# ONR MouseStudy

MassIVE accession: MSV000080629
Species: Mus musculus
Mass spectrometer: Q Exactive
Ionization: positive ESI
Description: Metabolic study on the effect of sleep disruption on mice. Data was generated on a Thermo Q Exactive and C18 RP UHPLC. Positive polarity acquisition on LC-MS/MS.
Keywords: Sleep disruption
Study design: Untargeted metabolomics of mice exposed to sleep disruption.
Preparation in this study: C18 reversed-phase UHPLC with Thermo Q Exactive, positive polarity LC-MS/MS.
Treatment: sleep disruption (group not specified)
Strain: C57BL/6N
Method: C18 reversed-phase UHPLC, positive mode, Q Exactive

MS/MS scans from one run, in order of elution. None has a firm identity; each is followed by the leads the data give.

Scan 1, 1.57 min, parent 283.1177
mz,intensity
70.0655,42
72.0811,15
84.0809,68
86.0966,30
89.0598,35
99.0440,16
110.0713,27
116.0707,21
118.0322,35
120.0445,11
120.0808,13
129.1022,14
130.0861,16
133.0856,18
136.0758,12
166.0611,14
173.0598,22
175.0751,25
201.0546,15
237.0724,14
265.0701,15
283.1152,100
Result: By mass alone: 120.0808 C8H10N+, 116.0707 C5H10NO2+, 89.0598 C4H9O2+, 86.0966 C5H12N+, 84.0809 C5H10N+, 72.0811 C4H10N+, 70.0655 C4H8N+. Often a marker: 120.0808 (phenylalanine immonium), 89.0598 (polyethylene glycol unit), 86.0966 (leucine or isoleucine immonium); isomers are possible.

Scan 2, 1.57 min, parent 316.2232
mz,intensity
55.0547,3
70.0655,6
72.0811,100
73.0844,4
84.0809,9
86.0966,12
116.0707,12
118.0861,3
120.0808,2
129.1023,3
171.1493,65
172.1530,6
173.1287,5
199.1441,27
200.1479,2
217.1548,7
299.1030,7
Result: Likely CC(C)C(N)C(=O)NC(C(=O)NC(C(=O)O)C(C)C)C(C)C or a close isomer (C15H29N3O4, [M+H]+). Estimated probability 0.71.
Peaks: 217.1548 = C10H21N2O3+; 199.1441 = C10H19N2O2+; 173.1287 = C8H17N2O2+; 171.1493 = C9H19N2O+; 116.0707 = C5H10NO2+; 86.0966 = C5H12N+; 84.0809 = C5H10N+; 72.0811 = C4H10N+; 70.0655 = C4H8N+
Possible structures for C15H29N3O4 [M+H]+ (probability): CC(C)C(N)C(=O)NC(C(=O)NC(C(=O)O)C(C)C)C(C)C 0.71; none of these 0.29

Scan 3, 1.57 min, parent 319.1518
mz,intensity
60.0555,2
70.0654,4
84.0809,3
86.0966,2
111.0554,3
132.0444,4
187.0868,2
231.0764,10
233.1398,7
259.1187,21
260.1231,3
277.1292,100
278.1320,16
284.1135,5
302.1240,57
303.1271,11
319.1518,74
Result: Best ion formula, uncertain: C14H19N6O3+. This scan alone may not settle the call. Estimated probability 0.75.
Peaks: 319.1518 = C14H19N6O3+ (precursor); 302.1240 = C14H16N5O3+; 284.1135 = C14H14N5O2+; 277.1292 = C13H17N4O3+; 259.1187 = C13H15N4O2+; 233.1398 = C12H17N4O+; 231.0764 = C12H11N2O3+
